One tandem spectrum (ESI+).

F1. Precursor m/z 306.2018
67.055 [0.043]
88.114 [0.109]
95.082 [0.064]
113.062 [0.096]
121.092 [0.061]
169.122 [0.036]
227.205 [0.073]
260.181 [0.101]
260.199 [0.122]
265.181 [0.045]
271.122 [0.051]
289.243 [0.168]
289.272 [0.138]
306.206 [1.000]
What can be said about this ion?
Neutral losses: CH2O2 to 260.199. Fragments with one fitting formula: 67.055 C5H7+. Retention 160 s.

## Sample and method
Sample origin: Homo sapiens
Run details: strain: GSC 8-11; material: cultured cells; genotype: ACADM knockdown (shACADM6)
Study: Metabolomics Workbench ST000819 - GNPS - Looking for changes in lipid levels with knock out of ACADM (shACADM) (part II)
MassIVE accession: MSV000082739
